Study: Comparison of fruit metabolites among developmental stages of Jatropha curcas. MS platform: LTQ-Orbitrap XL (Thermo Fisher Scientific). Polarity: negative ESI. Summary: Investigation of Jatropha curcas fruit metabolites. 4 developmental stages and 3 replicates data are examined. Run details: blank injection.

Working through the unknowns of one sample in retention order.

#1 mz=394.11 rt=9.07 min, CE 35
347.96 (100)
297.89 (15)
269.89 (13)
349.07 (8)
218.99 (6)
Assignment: Tentative composition C17H20N3O6S-. Another ion of the same compound would help confirm this.

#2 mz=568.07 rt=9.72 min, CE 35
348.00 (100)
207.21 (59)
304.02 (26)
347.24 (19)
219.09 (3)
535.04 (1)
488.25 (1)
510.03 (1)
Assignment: [M-H]- of C27H21Cl2N3O7; best candidate, uncertain: Rebeccamycin, COC1C(CO)OC(n2c3c(Cl)cccc3c3c4c(c5c6cccc(Cl)c6[nH]c5c32)C(O)=NC4=O)C(O)C1O. Confidence 0.56.

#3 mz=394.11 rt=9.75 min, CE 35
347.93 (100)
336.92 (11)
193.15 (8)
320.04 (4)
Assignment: Tentative composition C17H20N3O6S-. Another ion of the same compound would help confirm this.

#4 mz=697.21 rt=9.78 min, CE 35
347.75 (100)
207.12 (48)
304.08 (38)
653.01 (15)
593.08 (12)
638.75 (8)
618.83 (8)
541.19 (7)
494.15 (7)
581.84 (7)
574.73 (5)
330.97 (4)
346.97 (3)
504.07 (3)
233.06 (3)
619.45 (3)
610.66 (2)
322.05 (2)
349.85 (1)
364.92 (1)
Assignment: Tentative composition C32H37N6O8S2-. Another ion of the same compound would help confirm this.

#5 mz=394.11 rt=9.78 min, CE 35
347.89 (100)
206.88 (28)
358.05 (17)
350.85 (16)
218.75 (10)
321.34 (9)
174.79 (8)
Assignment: Tentative composition C17H20N3O6S-. Another ion of the same compound would help confirm this.

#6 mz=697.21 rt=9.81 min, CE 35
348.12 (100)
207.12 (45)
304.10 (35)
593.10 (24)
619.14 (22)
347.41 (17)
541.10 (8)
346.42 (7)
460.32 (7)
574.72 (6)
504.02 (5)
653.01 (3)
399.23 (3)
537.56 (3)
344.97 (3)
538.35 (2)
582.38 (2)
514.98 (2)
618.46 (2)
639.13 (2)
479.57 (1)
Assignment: Tentatively Ampicillin, CC1(C)SC2C(NC(=O)C(N)c3ccccc3)C(=O)N2C1C(=O)O or a related isomer (C16H19N3O4S, [2M-H]-). Another ion of the same compound would help confirm this. Confidence 0.65.

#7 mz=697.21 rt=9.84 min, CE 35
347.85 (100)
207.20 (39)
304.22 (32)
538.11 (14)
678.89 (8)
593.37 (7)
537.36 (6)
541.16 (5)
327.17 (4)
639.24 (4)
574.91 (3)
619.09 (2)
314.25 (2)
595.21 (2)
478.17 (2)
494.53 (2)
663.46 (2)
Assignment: Tentative composition C32H37N6O8S2-. Another ion of the same compound would help confirm this.

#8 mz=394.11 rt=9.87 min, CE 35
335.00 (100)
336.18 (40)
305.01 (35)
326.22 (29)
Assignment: Tentative composition C17H20N3O6S-. Another ion of the same compound would help confirm this.

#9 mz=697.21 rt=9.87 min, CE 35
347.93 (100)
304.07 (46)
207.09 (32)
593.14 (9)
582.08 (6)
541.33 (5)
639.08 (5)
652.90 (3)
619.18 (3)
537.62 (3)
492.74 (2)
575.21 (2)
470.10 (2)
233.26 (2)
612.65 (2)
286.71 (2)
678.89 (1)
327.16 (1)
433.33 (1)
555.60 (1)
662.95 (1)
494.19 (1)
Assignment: Tentatively Ampicillin, CC1(C)SC2C(NC(=O)C(N)c3ccccc3)C(=O)N2C1C(=O)O or a related isomer (C16H19N3O4S, [2M-H]-). Another ion of the same compound would help confirm this. Confidence 0.63.

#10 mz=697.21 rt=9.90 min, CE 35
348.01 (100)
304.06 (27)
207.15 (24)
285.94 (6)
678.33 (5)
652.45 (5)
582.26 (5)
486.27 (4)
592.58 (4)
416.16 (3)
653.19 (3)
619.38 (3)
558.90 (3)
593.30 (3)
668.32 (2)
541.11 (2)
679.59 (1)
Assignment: Tentatively Ampicillin, CC1(C)SC2C(NC(=O)C(N)c3ccccc3)C(=O)N2C1C(=O)O or a related isomer (C16H19N3O4S, [2M-H]-). Another ion of the same compound would help confirm this. Confidence 0.61.

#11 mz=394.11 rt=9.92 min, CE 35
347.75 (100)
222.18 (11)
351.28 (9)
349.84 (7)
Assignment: Tentative composition C17H20N3O6S-. Another ion of the same compound would help confirm this.

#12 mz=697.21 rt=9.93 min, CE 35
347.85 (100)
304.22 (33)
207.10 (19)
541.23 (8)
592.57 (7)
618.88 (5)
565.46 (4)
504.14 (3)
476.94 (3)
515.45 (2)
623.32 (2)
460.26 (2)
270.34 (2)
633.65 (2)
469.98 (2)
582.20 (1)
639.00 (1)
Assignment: Tentative composition C32H37N6O8S2-. Another ion of the same compound would help confirm this.

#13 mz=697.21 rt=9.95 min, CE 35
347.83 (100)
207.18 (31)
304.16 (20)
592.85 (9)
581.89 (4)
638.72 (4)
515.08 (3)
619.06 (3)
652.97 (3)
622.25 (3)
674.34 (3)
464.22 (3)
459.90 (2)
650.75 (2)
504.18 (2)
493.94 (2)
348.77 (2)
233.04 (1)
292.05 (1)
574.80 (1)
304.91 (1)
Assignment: Tentative composition C32H37N6O8S2-. Another ion of the same compound would help confirm this.

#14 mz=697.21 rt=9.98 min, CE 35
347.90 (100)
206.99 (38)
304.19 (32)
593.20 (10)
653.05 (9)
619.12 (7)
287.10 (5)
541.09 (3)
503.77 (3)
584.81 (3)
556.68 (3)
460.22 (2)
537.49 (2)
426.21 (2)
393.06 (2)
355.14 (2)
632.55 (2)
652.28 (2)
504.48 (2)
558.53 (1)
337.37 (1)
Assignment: Tentative composition C32H37N6O8S2-. Another ion of the same compound would help confirm this.

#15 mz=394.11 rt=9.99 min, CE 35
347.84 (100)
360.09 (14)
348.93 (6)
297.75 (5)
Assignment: Tentative composition C17H20N3O6S-. Another ion of the same compound would help confirm this.
